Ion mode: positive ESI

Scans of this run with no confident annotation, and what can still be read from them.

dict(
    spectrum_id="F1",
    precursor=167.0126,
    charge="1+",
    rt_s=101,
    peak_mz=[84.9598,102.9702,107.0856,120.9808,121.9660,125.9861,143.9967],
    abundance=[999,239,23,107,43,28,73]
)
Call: Likely inorganic or metal-containing ion.

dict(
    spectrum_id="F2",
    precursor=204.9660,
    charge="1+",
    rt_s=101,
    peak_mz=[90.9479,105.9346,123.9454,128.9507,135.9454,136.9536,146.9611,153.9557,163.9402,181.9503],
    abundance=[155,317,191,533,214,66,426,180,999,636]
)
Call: Likely inorganic or metal-containing ion.

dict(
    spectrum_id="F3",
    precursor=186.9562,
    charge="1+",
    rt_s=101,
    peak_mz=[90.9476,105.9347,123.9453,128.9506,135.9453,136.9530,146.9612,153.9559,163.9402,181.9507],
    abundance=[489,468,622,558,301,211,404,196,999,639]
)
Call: Likely inorganic or metal-containing ion.

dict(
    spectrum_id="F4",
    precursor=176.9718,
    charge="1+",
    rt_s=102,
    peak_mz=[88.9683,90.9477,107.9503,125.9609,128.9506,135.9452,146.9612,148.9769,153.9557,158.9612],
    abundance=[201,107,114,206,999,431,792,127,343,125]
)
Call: Likely inorganic or metal-containing ion.

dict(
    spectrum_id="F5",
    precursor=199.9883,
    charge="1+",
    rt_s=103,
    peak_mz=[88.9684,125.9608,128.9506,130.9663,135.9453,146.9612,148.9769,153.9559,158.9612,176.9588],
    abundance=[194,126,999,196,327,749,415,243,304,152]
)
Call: Likely inorganic or metal-containing ion.

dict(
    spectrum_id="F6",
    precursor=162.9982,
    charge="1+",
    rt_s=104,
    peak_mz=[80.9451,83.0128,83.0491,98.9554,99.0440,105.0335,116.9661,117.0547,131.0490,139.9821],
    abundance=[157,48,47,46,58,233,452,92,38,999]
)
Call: Likely inorganic or metal-containing ion.

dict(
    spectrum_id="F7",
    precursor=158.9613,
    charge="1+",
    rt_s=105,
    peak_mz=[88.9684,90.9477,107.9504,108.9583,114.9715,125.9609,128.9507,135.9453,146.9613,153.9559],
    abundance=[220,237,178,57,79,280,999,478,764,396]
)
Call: Likely inorganic or metal-containing ion.

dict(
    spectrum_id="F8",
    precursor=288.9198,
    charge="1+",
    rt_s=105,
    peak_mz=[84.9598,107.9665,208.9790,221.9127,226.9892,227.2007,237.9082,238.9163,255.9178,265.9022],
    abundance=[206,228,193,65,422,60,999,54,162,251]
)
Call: Likely inorganic or metal-containing ion.

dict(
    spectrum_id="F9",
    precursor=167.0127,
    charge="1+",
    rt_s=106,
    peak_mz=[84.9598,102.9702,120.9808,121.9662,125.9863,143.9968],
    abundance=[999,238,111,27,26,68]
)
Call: Likely inorganic or metal-containing ion.

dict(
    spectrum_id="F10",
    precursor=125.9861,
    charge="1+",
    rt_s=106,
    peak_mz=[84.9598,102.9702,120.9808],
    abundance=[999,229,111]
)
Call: Probably not a sample metabolite as such: calcium adduct ion, CaC3H4NO2+.

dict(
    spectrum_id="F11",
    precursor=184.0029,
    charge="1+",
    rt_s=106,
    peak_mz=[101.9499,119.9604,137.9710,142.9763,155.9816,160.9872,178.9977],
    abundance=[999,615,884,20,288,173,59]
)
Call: Likely inorganic or metal-containing ion.

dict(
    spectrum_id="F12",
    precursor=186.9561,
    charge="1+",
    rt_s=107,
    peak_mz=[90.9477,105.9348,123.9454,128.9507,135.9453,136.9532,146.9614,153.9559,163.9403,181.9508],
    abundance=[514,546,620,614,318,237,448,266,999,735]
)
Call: Likely inorganic or metal-containing ion.

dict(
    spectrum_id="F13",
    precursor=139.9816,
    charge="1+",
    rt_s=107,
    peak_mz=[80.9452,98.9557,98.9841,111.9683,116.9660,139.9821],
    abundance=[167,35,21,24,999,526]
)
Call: Likely inorganic or metal-containing ion.

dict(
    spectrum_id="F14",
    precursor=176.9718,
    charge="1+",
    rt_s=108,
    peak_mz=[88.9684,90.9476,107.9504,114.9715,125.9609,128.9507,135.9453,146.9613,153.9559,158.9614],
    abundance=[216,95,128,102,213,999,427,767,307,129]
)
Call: Likely inorganic or metal-containing ion.

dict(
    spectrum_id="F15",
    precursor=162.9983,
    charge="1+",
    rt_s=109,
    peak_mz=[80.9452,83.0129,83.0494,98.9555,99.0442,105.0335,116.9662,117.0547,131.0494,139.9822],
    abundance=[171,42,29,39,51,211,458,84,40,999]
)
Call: Likely inorganic or metal-containing ion.

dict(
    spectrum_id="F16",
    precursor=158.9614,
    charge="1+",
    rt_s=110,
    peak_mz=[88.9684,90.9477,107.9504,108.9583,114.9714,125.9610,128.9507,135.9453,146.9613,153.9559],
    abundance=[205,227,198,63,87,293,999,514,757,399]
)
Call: Likely inorganic or metal-containing ion.

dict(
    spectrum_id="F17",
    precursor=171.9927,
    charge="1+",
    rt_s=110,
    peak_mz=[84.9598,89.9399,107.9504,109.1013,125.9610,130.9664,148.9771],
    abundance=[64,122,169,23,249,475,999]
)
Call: Likely inorganic or metal-containing ion.

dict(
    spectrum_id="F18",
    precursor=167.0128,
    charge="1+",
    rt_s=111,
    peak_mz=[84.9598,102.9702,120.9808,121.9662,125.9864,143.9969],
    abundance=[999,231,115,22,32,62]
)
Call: Likely inorganic or metal-containing ion.

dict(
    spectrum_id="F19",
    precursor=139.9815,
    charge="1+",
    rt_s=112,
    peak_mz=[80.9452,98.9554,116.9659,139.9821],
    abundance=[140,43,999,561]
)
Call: Likely inorganic or metal-containing ion.

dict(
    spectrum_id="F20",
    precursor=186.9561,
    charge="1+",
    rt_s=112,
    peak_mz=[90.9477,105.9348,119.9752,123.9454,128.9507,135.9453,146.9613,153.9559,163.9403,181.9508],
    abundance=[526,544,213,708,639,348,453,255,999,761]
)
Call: Likely inorganic or metal-containing ion.

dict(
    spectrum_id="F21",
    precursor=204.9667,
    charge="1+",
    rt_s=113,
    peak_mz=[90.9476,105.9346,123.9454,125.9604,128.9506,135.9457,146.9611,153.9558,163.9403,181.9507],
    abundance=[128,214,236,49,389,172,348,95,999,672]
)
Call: Likely inorganic or metal-containing ion.

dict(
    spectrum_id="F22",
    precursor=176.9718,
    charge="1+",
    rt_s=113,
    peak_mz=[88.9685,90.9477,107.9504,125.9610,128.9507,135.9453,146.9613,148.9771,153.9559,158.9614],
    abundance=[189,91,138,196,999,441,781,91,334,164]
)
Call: Likely inorganic or metal-containing ion.

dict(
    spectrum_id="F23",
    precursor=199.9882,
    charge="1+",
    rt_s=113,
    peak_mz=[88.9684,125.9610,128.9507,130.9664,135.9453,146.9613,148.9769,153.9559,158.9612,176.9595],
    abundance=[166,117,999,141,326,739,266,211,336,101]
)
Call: Likely inorganic or metal-containing ion.

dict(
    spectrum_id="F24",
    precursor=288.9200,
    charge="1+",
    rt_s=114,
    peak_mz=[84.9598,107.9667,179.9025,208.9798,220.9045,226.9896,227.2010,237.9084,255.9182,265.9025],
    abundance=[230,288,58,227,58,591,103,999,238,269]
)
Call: Likely inorganic or metal-containing ion.

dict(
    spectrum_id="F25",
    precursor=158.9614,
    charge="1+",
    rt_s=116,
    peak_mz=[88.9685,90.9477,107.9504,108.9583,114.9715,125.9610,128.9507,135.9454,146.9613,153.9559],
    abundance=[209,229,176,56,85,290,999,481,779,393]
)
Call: Likely inorganic or metal-containing ion.

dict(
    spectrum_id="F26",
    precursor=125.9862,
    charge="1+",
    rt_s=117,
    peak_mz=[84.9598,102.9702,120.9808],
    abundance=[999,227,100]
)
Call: Probably not a sample metabolite as such: calcium adduct ion, CaC3H4NO2+.

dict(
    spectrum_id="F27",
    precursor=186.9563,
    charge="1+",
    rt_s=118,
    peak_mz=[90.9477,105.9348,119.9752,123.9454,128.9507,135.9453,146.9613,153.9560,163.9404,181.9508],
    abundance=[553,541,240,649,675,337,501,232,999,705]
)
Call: Likely inorganic or metal-containing ion.

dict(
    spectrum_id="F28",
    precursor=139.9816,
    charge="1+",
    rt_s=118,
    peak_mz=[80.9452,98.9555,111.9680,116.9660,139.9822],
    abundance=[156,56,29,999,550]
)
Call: Likely inorganic or metal-containing ion.

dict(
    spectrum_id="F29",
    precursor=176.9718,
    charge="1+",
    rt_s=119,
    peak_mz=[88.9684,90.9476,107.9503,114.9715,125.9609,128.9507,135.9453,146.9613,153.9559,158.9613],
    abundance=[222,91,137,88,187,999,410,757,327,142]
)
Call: Likely inorganic or metal-containing ion.

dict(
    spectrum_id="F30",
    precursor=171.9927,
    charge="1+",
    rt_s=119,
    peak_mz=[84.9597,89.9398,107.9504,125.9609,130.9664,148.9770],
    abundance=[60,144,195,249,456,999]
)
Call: Likely inorganic or metal-containing ion.

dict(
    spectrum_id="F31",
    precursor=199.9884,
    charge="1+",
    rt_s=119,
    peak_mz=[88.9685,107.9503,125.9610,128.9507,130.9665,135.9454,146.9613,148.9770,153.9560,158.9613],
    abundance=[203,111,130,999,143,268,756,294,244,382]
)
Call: Likely inorganic or metal-containing ion.

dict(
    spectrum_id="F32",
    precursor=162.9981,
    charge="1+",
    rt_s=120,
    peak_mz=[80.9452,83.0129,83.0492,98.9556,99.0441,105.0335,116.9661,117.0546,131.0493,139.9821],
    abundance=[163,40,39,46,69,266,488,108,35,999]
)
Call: Likely inorganic or metal-containing ion.

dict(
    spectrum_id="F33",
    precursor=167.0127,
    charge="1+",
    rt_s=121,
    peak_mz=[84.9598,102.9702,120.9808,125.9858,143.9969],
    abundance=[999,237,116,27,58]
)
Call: Likely inorganic or metal-containing ion.

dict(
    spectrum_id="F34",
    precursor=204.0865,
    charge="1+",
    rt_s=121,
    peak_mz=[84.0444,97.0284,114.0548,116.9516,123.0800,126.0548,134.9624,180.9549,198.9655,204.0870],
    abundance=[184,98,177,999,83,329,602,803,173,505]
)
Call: The ion is C8H14NO5+. Some main peaks are unassigned, so the spectrum may be mixed.
